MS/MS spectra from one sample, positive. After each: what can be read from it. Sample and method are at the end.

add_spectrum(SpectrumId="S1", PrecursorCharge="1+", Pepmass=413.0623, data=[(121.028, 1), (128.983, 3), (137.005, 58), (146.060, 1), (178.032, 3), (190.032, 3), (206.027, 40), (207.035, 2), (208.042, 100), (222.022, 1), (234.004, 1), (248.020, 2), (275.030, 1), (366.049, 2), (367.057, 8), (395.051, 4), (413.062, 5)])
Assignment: Reads as iron adduct ion (FeC12H23NO11+). Confidence 0.50. Eluted at 290 s.

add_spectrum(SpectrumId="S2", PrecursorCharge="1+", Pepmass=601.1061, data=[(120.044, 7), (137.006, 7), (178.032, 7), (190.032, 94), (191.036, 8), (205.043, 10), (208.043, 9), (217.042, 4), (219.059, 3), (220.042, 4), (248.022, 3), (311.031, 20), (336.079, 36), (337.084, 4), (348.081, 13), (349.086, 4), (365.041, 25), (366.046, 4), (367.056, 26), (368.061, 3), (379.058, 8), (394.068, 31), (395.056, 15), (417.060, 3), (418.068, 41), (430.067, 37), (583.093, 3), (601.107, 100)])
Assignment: Tentative formulas, best first: C26H25N4O9S2+ (score 0.09, explains 100%). Eluted at 286 s.

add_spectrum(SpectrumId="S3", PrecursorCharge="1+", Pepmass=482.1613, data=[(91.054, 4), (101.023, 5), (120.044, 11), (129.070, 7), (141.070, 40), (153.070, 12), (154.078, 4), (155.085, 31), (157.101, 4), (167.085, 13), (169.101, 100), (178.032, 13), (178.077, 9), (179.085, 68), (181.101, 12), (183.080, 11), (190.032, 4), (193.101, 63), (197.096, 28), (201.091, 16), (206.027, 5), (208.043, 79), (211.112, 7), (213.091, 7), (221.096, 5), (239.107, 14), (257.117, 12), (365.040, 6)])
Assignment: Assigned ions: 208.043 C10H10NO2S+, 179.085 C14H11+, 169.101 C13H13+. Best ion formula, uncertain: C26H28NO6S+. Confidence 0.56. Eluted at 289 s.

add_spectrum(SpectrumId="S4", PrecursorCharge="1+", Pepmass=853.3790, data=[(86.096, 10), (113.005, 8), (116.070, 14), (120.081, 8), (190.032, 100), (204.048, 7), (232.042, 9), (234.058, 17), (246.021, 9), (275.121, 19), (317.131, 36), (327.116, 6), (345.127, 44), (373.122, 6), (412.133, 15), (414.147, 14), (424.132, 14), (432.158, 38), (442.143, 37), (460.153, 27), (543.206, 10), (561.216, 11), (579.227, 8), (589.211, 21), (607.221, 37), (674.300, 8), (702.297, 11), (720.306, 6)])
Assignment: Low-mass fragments fit 120.081 C8H10N+, 116.070 C5H10NO2+, 86.096 C5H12N+. Eluted at 291 s.

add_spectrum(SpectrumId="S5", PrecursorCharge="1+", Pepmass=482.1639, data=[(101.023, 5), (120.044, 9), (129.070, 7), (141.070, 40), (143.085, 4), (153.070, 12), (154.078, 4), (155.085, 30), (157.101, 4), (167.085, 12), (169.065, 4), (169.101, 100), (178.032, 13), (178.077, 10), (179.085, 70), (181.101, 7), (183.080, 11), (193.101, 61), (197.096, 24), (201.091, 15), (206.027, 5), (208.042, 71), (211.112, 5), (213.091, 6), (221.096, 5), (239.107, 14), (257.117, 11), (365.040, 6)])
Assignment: Best ion formula, uncertain: C26H28NO6S+. Confidence 0.56. Eluted at 289 s.

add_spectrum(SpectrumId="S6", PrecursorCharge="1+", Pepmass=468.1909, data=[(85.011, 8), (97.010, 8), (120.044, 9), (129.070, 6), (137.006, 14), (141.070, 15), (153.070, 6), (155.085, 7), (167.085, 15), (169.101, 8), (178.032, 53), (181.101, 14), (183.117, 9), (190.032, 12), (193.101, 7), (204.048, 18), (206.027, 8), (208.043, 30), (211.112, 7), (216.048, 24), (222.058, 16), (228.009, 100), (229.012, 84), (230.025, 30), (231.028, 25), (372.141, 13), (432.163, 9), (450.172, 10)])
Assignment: Low-mass fragments fit 169.101 C13H13+, 155.085 C12H11+, 141.070 C11H9+, 129.070 C10H9+. Eluted at 287 s.

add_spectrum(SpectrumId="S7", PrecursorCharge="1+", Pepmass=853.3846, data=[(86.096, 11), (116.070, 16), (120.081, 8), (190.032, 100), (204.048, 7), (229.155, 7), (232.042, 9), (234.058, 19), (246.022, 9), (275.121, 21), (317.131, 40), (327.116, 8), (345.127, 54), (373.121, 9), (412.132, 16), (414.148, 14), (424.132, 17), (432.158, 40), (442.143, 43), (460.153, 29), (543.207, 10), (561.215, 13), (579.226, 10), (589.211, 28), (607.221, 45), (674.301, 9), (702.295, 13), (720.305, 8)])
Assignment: Low-mass fragments fit 120.081 C8H10N+, 116.070 C5H10NO2+, 86.096 C5H12N+. Eluted at 292 s.

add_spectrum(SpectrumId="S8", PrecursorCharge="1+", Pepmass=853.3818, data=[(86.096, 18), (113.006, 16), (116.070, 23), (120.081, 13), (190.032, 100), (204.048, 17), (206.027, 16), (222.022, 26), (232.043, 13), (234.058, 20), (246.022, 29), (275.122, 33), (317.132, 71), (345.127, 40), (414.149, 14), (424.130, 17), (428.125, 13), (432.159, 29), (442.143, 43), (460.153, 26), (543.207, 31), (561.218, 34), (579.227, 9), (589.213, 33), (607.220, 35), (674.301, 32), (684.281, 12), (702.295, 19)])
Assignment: Low-mass fragments fit 120.081 C8H10N+, 116.070 C5H10NO2+, 86.096 C5H12N+. Often a marker: 86.096 (leucine or isoleucine immonium); isomers are possible. Eluted at 287 s.

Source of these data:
Organism or sample type: Pseudomonas
Mass spectrometer: Q Exactive
Preparation in this study: Crude Pseudomonas extract fractionated by SPE (20-100%) and numbered chromatographic fractions; LC-MS/MS on a Q Exactive.
Fraction: 3
Data set: Fractions Pseudomonas
